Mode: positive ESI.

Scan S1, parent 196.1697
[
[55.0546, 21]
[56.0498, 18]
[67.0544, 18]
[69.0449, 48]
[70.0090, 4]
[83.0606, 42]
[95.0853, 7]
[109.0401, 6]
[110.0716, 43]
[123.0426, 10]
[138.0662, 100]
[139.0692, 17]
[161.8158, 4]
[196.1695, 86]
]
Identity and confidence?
Ion formula C12H22NO+; adduct and structure open. A better scan would help confirm this. Retention 307 s.

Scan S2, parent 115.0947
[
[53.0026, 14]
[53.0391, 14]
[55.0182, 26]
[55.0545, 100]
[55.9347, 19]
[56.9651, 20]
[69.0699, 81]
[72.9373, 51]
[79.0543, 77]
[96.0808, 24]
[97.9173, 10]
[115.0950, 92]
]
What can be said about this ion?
[M+H]+ of C6H11NO; best candidate, uncertain: Caprolactam, OC1=NCCCCC1. The selected precursor is its M+1 isotope peak. Retention 308 s.

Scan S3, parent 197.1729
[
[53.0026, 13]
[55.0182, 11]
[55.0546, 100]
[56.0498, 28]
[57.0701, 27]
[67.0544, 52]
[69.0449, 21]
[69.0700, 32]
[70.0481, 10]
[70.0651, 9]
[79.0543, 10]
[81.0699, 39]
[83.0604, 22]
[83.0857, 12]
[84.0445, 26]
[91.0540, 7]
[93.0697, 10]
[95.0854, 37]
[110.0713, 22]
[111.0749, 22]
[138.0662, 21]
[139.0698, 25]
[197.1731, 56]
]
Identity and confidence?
Ion formula C12H22NO+; adduct and structure open. The selected precursor is its M+1 isotope peak. Retention 308 s.

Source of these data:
Source: Homo sapiens
Mass spectrometer: Q Exactive
Sample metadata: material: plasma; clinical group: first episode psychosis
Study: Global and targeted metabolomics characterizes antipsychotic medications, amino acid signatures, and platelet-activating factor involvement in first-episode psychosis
